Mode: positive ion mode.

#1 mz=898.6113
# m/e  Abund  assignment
87.0439  4.6  C4H7O2+
89.0596  19.1  C4H9O2+
117.0919  3.4
121.0639  3.6  C8H9O+
131.0698  3.1  C6H11O3+
133.0853  25.7  C6H13O3+
175.0959  3.5  C8H15O4+
177.1122  9.9  C8H17O4+
191.1070  2.7  C12H15O2+
247.2051  16.9  C17H27O+
265.1658  3.2  C15H23NO3+•
291.2326  19.0  C19H31O2+
292.2357  2.7
335.2602  2.7  C24H33N+•
817.4548  4.1
881.5799  6.4  C45H85O16+ loss of NH3
895.4898  4.2
898.6103  100.0  C45H88NO16+ precursor
Tentatively CCCCCCCCCc1ccc(OCCOCCOCCOCCOCCOCCOCCOCCOCCOCCOCCOCCOCCOCCOCCO)cc1 or a related isomer (C45H84O16, [M+NH4]+). Elutes at 378 s.
Chance of each structure for C45H84O16 [M+NH4]+: CCCCCCCCCc1ccc(OCCOCCOCCOCCOCCOCCOCCOCCOCCOCCOCCOCCOCCOCCOCCO)cc1: 0.39; CCC(C)CCC(CC)c1ccc(OCCOCCOCCOCCOCCOCCOCCOCCOCCOCCOCCOCCOCCOCCOCCO)cc1: 0.04; not listed: 0.57

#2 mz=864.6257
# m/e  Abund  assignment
85.0999  4.3
89.0598  21.4  C4H9O2+
117.0909  3.7  C6H13O2+
131.0731  3.6
133.0853  19.3  C6H13O3+
134.0898  4.3
169.1946  2.7  C12H25+
177.1109  13.9
213.2194  4.0
221.1349  2.5
257.2469  6.4  C16H33O2+
271.2062  5.0  C19H27O+
431.3268  3.1
432.3167  2.7
559.2897  2.5
847.5965  5.2  C42H87O16+ loss of NH3
848.6107  2.5
864.6275  100.0  C42H90NO16+ precursor
C42H90NO16+; most likely C42H86O16 as [M+NH4]+. No structure assigned. Elutes at 389 s.
Chance of each structure for C42H86O16 [M+NH4]+: CCCCCCCCCCCCOCCOCCOCCOCCOCCOCCOCCOCCOCCOCCOCCOCCOCCOCCOCCO: 0.30; not listed: 0.70

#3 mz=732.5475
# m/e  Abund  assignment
85.1025  2.5
87.0449  3.1  C4H7O2+
89.0597  29.2  C4H9O2+
99.1183  3.0
117.0898  4.1
133.0860  23.9  C6H13O3+
134.0895  3.3
169.1940  4.8  C12H25+
177.1107  14.4
221.1393  2.8
257.2477  4.0  C16H33O2+
301.2735  2.0  C18H37O3+
417.3360  4.2
633.4567  2.8  C34H65O10+ loss of C2H13NO3
715.5132  6.8
716.5308  4.5
729.4432  2.2
732.5471  100.0  C36H78NO13+ precursor
Tentatively CCCCCCCCCCCCOCCOCCOCCOCCOCCOCCOCCOCCOCCOCCOCCOCCO or a related isomer (C36H74O13, [M+NH4]+). This scan alone may not settle the call. Elutes at 392 s.
Chance of each structure for C36H74O13 [M+NH4]+: CCCCCCCCCCCCOCCOCCOCCOCCOCCOCCOCCOCCOCCOCCOCCOCCO: 0.31; not listed: 0.69

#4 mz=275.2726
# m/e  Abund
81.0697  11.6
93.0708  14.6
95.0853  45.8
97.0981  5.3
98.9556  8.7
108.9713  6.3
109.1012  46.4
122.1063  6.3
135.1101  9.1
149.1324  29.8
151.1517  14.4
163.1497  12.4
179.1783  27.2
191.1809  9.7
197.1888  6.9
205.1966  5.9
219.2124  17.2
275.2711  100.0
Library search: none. Ranked ion formulas (unconfirmed): C20H35+ (score 0.17, explains 31%). Small ions: 149.1324 C11H17+, 109.1012 C8H13+, 95.0853 C7H11+, 81.0697 C6H9+. Elutes at 379 s.

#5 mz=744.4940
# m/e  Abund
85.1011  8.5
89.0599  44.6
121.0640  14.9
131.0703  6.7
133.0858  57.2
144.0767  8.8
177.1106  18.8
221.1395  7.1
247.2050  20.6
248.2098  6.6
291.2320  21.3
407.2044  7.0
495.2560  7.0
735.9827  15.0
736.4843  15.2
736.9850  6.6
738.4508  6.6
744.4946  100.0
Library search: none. Formula: undetermined. Small ions: 144.0767 C5H10N3O2+, 133.0858 C6H13O3+, 131.0703 C6H11O3+, 89.0599 C4H9O2+, 85.1011 C6H13+. Elutes at 373 s.

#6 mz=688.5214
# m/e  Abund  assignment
85.1013  3.2  C6H13+
89.0600  12.6  C4H9O2+
90.0636  1.3
113.1320  1.5  C8H17+
117.0906  2.1  C6H13O2+
131.0710  1.0  C6H11O3+
133.0855  10.3  C6H13O3+
169.1946  2.8  C12H25+
177.1118  6.8  C8H17O4+
257.2471  2.3  C16H33O2+
265.1667  1.2
301.2760  1.5  C21H35N+•
389.2650  1.1
671.4957  13.4  C34H71O12+ loss of NH3
672.4982  6.1
673.4913  0.9
685.4534  1.1
688.5223  100.0  C34H74NO12+ precursor
C34H74NO12+; most likely C34H70O12 as [M+NH4]+. No structure assigned. Elutes at 392 s.
Chance of each structure for C34H70O12 [M+NH4]+: CCCCCCCCCCCCOCCOCCOCCOCCOCCOCCOCCOCCOCCOCCOCCO: 0.48; not listed: 0.52

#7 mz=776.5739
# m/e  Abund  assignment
85.1014  4.5  C6H13+
89.0597  31.4  C4H9O2+
99.1163  2.5  C7H15+
117.0908  3.5  C6H13O2+
133.0856  32.8  C6H13O3+
169.1951  4.1  C12H25+
177.1112  12.3  C8H17O4+
213.2218  2.6  C14H29O+
257.2462  2.3  C16H33O2+
309.1835  3.0  C21H25O2+
323.2587  4.7  C20H35O3+
363.1723  4.4
475.3000  5.4
759.5438  8.9  C38H79O14+ loss of NH3
760.5527  5.0
773.4915  2.2
774.4772  2.3
776.5731  100.0  C38H82NO14+ precursor
Tentatively CCCCCCCCCCCCOCCOCCOCCOCCOCCOCCOCCOCCOCCOCCOCCOCCOCCO or a related isomer (C38H78O14, [M+NH4]+). Elutes at 391 s.
Chance of each structure for C38H78O14 [M+NH4]+: CCCCCCCCCCCCOCCOCCOCCOCCOCCOCCOCCOCCOCCOCCOCCOCCOCCO: 0.37; not listed: 0.63

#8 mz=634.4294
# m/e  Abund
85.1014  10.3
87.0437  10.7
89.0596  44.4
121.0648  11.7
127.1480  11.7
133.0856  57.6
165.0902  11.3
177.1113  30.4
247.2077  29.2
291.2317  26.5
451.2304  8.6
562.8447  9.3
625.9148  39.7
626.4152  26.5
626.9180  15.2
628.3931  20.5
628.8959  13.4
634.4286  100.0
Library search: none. Formula: undetermined. Small ions: 133.0856 C6H13O3+, 127.1480 C9H19+, 121.0648 C8H9O+, 89.0596 C4H9O2+, 87.0437 C4H7O2+, 85.1014 C6H13+. Elutes at 374 s.

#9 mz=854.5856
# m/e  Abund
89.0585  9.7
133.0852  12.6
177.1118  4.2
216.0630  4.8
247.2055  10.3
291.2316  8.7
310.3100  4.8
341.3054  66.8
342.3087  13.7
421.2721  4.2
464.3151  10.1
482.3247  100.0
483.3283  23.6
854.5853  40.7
Ion formula probably C43H84NO15+. This scan alone may not settle the call. Elutes at 380 s.

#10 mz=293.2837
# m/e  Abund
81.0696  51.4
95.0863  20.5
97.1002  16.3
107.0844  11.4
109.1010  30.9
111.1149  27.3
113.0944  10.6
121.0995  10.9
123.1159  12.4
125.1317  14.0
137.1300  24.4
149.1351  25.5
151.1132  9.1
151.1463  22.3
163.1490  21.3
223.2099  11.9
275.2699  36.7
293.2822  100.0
Ion formula C20H37O+; adduct and structure open. Elutes at 379 s.

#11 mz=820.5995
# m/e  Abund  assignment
85.1025  2.4
87.0452  3.4
89.0600  20.2  C4H9O2+
99.1179  1.9
117.0915  3.6  C6H13O2+
131.0703  3.7  C6H11O3+
133.0851  24.5  C6H13O3+
134.0883  1.8
169.1940  7.1  C12H25+
170.1961  2.1
177.1118  13.1  C8H17O4+
213.2206  2.0  C14H29O+
257.2523  1.9
357.2912  1.9
371.2498  1.7
721.5046  1.7
803.5745  6.9  C40H83O15+ loss of NH3
820.6008  100.0  C40H86NO15+ precursor
C40H86NO15+; most likely C40H82O15 as [M+NH4]+. No structure assigned. Elutes at 390 s.
Chance of each structure for C40H82O15 [M+NH4]+: CCCCCCCCCCCCOCCOCCOCCOCCOCCOCCOCCOCCOCCOCCOCCOCCOCCOCCO: 0.44; not listed: 0.56

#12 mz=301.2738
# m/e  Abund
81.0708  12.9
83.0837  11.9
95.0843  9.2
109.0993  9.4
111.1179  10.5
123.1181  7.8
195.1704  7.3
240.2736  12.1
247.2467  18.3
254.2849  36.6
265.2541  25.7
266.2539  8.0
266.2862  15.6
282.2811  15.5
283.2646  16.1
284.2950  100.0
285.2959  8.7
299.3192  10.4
Ion formula C18H37O3+; adduct and structure open. This scan alone may not settle the call. Some main peaks are unassigned, so the spectrum may be mixed. Elutes at 385 s.

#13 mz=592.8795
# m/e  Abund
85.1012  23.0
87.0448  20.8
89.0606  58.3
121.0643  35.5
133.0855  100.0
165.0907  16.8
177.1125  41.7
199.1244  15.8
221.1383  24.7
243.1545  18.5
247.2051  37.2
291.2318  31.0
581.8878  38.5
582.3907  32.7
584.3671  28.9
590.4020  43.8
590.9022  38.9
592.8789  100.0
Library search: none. Formula: undetermined. Small ions: 85.1012 C6H13+. Elutes at 375 s.

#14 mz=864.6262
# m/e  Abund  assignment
85.1015  3.5  C6H13+
87.0435  1.8  C4H7O2+
89.0594  22.5  C4H9O2+
113.1319  3.2  C8H17+
131.0694  2.2  C6H11O3+
133.0857  27.2  C6H13O3+
169.1953  3.3  C12H25+
177.1124  11.3  C8H17O4+
213.2200  2.4  C14H29O+
257.2495  3.6
368.2699  1.9
431.3195  3.9  C30H41NO+•
560.2862  2.7
847.5971  4.8  C42H87O16+ loss of NH3
848.6014  2.9
860.5518  1.9
861.4730  2.1
864.6280  100.0  C42H90NO16+ precursor
C42H90NO16+; most likely C42H86O16 as [M+NH4]+. No structure assigned. Elutes at 389 s.
Chance of each structure for C42H86O16 [M+NH4]+: CCCCCCCCCCCCOCCOCCOCCOCCOCCOCCOCCOCCOCCOCCOCCOCCOCCOCCOCCO: 0.30; not listed: 0.70

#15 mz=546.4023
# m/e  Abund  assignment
85.1010  7.6  C6H13+
87.0437  5.7  C4H7O2+
89.0604  21.8
121.0636  17.3
131.0701  3.8  C6H11O3+
133.0856  31.1
147.0798  4.5  C10H11O+
165.0911  11.0  C10H13O2+
177.1126  8.9
221.1376  5.6
247.2047  18.2  C17H27O+
291.2279  12.0
292.2363  5.3
403.2329  9.0  C20H35O8+
529.3726  54.8  C29H53O8+ loss of NH3
530.3801  19.3
531.3779  4.0
546.4005  100.0  C29H56NO8+ precursor
Tentatively CCCCCCCCCc1ccc(OCCOCCOCCOCCOCCOCCOCCO)cc1 or a related isomer (C29H52O8, [M+NH4]+). Elutes at 383 s.
Chance of each structure for C29H52O8 [M+NH4]+: CCCCCCC(C)(C)c1ccc(OCCOCCOCCOCCOCCOCCOCCO)cc1: 0.21; CCCCCCCCCc1ccc(OCCOCCOCCOCCOCCOCCOCCO)cc1: 0.12; not listed: 0.67

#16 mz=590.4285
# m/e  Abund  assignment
85.1023  2.9
87.0438  3.5  C4H7O2+
89.0597  15.7
121.0647  9.8  C8H9O+
133.0863  11.7
134.0897  3.4
147.0799  5.1  C10H11O+
165.0900  6.5  C10H13O2+
177.1115  7.7
221.1397  2.8
247.2031  15.5
291.2304  17.3  C19H31O2+
447.2581  4.5  C22H39O9+
573.4008  40.7  C31H57O9+ loss of NH3
574.4040  13.9
575.4084  2.9
587.3825  3.7
590.4263  100.0  C31H60NO9+ precursor
Tentatively CCCCCCCCCc1ccc(OCCOCCOCCOCCOCCOCCOCCOCCO)cc1 or a related isomer (C31H56O9, [M+NH4]+). Elutes at 384 s.
Chance of each structure for C31H56O9 [M+NH4]+: CCCCCCC(C)(C)c1ccc(OCCOCCOCCOCCOCCOCCOCCOCCO)cc1: 0.19; CCCCCCCCCc1ccc(OCCOCCOCCOCCOCCOCCOCCOCCO)cc1: 0.18; not listed: 0.63

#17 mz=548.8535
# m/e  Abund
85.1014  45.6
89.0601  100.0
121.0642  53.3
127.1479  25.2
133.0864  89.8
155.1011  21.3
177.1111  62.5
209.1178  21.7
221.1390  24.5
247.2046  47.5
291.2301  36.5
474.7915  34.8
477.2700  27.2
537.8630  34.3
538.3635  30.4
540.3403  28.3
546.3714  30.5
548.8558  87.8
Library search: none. Formula: undetermined. Small ions: 133.0864 C6H13O3+, 127.1479 C9H19+, 89.0601 C4H9O2+, 85.1014 C6H13+. Elutes at 377 s.

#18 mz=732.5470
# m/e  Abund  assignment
85.1011  2.2  C6H13+
87.0444  1.1  C4H7O2+
89.0598  10.7  C4H9O2+
131.0706  1.5  C6H11O3+
133.0858  13.1  C6H13O3+
134.0901  1.1
169.1952  1.7  C12H25+
177.1121  4.5  C8H17O4+
221.1372  1.5  C10H21O5+
257.2447  1.7
265.1643  1.1  C12H25O6+
301.2769  1.3
417.3330  3.0
431.3163  2.1
715.5164  11.3  C36H75O13+ loss of NH3
716.5228  5.6
730.4833  1.4
732.5476  100.0  C36H78NO13+ precursor
Tentatively CCCCCCCCCCCCOCCOCCOCCOCCOCCOCCOCCOCCOCCOCCOCCOCCO or a related isomer (C36H74O13, [M+NH4]+). Elutes at 391 s.
Chance of each structure for C36H74O13 [M+NH4]+: CCCCCCCCCCCCOCCOCCOCCOCCOCCOCCOCCOCCOCCOCCOCCOCCO: 0.42; not listed: 0.58

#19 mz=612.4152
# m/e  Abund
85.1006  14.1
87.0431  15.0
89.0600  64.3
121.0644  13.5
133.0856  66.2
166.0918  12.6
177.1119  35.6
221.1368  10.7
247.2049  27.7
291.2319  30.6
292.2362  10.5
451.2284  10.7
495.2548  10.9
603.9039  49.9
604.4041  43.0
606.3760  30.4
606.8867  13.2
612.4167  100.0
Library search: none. Formula: undetermined. Small ions: 133.0856 C6H13O3+, 89.0600 C4H9O2+, 85.1006 C6H13+. Elutes at 375 s.

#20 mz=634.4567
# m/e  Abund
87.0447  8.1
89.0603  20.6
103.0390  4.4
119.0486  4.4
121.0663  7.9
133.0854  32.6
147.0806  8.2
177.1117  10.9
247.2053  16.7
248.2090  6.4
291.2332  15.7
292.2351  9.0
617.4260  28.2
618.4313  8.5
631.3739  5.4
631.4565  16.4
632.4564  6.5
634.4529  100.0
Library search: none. Formula: undetermined. Small ions: 103.0390 C4H7O3+, 89.0603 C4H9O2+, 87.0447 C4H7O2+. Elutes at 384 s.

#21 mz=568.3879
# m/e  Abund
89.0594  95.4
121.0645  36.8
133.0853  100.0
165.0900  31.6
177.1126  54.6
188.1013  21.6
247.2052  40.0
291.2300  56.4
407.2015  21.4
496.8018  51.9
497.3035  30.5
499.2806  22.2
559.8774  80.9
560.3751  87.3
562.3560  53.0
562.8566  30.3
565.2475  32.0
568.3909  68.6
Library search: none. Formula: undetermined. Small ions: 121.0645 C8H9O+, 89.0594 C4H9O2+. Elutes at 376 s.

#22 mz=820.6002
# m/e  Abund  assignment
87.0453  6.2
89.0601  32.1  C4H9O2+
99.1171  2.7  C7H15+
117.0897  2.9
131.0720  3.7
133.0853  32.6  C6H13O3+
134.0907  2.6
169.1957  3.4  C12H25+
170.1973  3.1
175.0968  2.8  C8H15O4+
177.1120  9.9  C8H17O4+
213.2173  2.7
301.2719  3.6  C18H37O3+
721.5041  3.3
722.5093  4.1
803.5735  6.0  C40H83O15+ loss of NH3
817.4728  3.3
820.5998  100.0  C40H86NO15+ precursor
C40H86NO15+; most likely C40H82O15 as [M+NH4]+. No structure assigned. This scan alone may not settle the call. Elutes at 391 s.
Chance of each structure for C40H82O15 [M+NH4]+: CCCCCCCCCCCCOCCOCCOCCOCCOCCOCCOCCOCCOCCOCCOCCOCCOCCOCCO: 0.24; CCCCCCOCCOCCOCCOCCOCCOCCOCCOCCOCCOCCOCCOCCOCCOCCOCCCCCC: 0.10; not listed: 0.66

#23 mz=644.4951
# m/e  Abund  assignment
85.1020  4.8  C6H13+
87.0427  2.1
89.0596  26.0  C4H9O2+
99.1166  3.2  C7H15+
117.0899  2.2  C6H13O2+
133.0860  19.5  C6H13O3+
169.1949  4.3  C12H25+
177.1127  9.8  C8H17O4+
213.2209  2.3  C14H29O+
221.1390  2.9  C10H21O5+
257.2450  3.3
301.2763  2.2
345.2380  3.4
459.2798  3.0  C20H43O11+
627.4677  15.2  C32H67O11+ loss of NH3
628.4764  5.7
641.4043  2.9
644.4955  100.0  C32H70NO11+ precursor
C32H70NO11+; most likely C32H66O11 as [M+NH4]+. No structure assigned. This scan alone may not settle the call. Elutes at 392 s.
Chance of each structure for C32H66O11 [M+NH4]+: CCCCCCCCCCCCOCCOCCOCCOCCOCCOCCOCCOCCOCCOCCO: 0.46; not listed: 0.54

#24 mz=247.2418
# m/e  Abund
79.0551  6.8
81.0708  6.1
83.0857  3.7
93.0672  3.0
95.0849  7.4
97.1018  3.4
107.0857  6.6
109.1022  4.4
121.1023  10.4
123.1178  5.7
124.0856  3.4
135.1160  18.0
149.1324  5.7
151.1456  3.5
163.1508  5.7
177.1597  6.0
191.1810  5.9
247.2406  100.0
Ion formula probably C18H31+. This scan alone may not settle the call. Elutes at 389 s.

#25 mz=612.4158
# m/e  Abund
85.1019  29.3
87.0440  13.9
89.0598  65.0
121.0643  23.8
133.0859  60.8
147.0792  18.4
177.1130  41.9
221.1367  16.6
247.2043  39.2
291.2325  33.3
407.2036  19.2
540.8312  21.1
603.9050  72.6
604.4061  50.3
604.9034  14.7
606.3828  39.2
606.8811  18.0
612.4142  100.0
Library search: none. Formula: undetermined. Small ions: 133.0859 C6H13O3+, 89.0598 C4H9O2+, 87.0440 C4H7O2+. Elutes at 374 s.

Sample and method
Species: Homo sapiens
Mass spectrometer: maXis impact HD
Preparation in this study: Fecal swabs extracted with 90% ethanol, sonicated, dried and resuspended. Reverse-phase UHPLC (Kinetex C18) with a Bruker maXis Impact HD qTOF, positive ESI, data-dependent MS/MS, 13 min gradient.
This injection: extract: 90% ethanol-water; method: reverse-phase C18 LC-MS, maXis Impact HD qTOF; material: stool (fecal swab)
Project: American Gut Phase 1 - Metabolomics
Repository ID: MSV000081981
